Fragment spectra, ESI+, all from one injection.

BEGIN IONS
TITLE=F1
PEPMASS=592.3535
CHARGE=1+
166.1228 34
161.0809 58 C7H13O4+
133.0857 149 C6H13O3+ (*CCOCCOCCO)
117.0545 999 C5H9O3+
89.0595 281 C4H9O2+ (*CCOCCO)
87.0440 65 C4H7O2+
59.0489 87 C3H7O+
END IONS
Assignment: Likely COC(=O)COCCOCCOCCOCCOCCOCCOCCOCCOCCOCCOCCO (C25H50O14, [M+NH4]+). (p = 0.73). tR 7.5 min.
Candidates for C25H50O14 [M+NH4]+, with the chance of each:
COC(=O)COCCOCCOCCOCCOCCOCCOCCOCCOCCOCCOCCO, p=0.73
none of these, p=0.27

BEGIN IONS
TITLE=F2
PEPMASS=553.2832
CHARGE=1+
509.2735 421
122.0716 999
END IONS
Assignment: The ion is C23H46NaO13+. This ion alone may not settle the call. tR 7.7 min.

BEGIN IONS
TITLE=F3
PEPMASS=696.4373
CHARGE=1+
177.1129 36
133.0861 481 C6H13O3+ (*CCOCCOCCO)
131.0710 34
107.0703 104 C4H11O3+ (*OCCOCCO)
89.0596 999 C4H9O2+ (*CCOCCO)
87.0440 168 C4H7O2+
END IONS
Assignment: Likely HO-PEG15-OH, OCCOCCOCCOCCOCCOCCOCCOCCOCCOCCOCCOCCOCCOCCOCCO (C30H62O16, [M+NH4]+). (p = 0.88). tR 7.8 min.
Candidates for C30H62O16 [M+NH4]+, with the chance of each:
HO-PEG15-OH, OCCOCCOCCOCCOCCOCCOCCOCCOCCOCCOCCOCCOCCOCCOCCO, p=0.88
none of these, p=0.12

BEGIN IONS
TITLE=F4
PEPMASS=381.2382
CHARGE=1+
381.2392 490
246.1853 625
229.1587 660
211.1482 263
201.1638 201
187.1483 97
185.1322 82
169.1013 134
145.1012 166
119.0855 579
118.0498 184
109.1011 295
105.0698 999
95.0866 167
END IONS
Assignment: Formula candidates: C20H33N2O5+ (score 0.89, explains 87%). If right, neutral C20H32N2O5, [M+H]+. Under C20H33N2O5+: peaks explained: 246.1853 C16H24NO+, 229.1587 C16H21O+, 201.1638 C15H21+, 187.1483 C14H19+, 185.1322 C14H17+, 169.1013 C13H13+, 145.1012 C11H13+, 119.0855 C9H11+, 118.0498 C4H8NO3+, 109.1011 C8H13+, 105.0698 C8H9+. tR 7.8 min.

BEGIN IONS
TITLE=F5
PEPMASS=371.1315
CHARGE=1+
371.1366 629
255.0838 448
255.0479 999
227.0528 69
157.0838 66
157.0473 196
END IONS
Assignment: Formula candidates: C15H24NaO9+ (score 0.86, explains 85%). If right, neutral C15H24O9, [M+Na]+. Under C15H24NaO9+: peaks explained: 255.0838 C10H16NaO6+, 255.0479 C9H12NaO7+, 227.0528 C8H12NaO6+, 157.0838 C6H14NaO3+, 157.0473 C5H10NaO4+. tR 7.8 min.

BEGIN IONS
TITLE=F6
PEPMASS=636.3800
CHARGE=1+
161.0810 56 C7H13O4+
133.0859 154 C6H13O3+ (*CCOCCOCCO)
117.0546 999 C5H9O3+
89.0596 310 C4H9O2+ (*CCOCCO)
87.0440 57 C4H7O2+
59.0490 110 C3H7O+
END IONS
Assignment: Likely COC(=O)COCCOCCOCCOCCOCCOCCOCCOCCOCCOCCOCCOCCO (C27H54O15, [M+NH4]+). (p = 0.74). tR 7.9 min.
Candidates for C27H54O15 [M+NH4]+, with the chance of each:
COC(=O)COCCOCCOCCOCCOCCOCCOCCOCCOCCOCCOCCOCCO, p=0.74
O=C(O)CCOCCOCCOCCOCCOCCOCCOCCOCCOCCOCCOCCOCCO, p=0.06
none of these, p=0.20

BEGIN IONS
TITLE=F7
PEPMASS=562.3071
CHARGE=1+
161.0809 50 C7H13O4+
147.0653 43 C6H11O4+
133.0861 69 C6H13O3+
131.0704 41 C6H11O3+
117.0546 999 C5H9O3+
103.0753 36
103.0389 557 C4H7O3+
89.0597 86 C4H9O2+
87.0439 115 C4H7O2+
59.0490 91 C3H7O+
END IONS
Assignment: Tentatively COC(=O)COCCOCCOCCOCCOCCOCCOCCOCCOCCOCC(=O)O (C23H44O14, [M+NH4]+). Class: Carboxylic acids and derivatives. (p = 0.63). tR 7.9 min.
Candidates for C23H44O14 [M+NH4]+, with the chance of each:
COC(=O)COCCOCCOCCOCCOCCOCCOCCOCCOCCOCC(=O)O, p=0.63
none of these, p=0.37

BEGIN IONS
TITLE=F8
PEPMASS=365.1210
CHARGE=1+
365.1209 999 precursor
347.1562 25
333.1449 38
301.1468 30
287.1302 27
269.1180 27
259.1316 33
231.1385 30
231.1018 29 C14H15O3+
217.0849 30
207.1015 29 C12H15O3+
199.1120 27 C14H15O+
145.1012 26 C11H13+
140.1436 41
END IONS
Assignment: Likely formula C16H22O8 ([M+Na]+, ion C16H22NaO8+). Class: Benzene and substituted derivatives. This ion alone may not settle the call. (p = 0.93). tR 8.0 min.

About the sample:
Source given for the study: environmental samples
Mass spectrometer: Q Exactive
Preparation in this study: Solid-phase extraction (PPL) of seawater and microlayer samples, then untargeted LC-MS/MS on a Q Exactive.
Material: total organic matter
Setting: seaspray mesocosm
Extract: solid-phase extraction (PPL)
Data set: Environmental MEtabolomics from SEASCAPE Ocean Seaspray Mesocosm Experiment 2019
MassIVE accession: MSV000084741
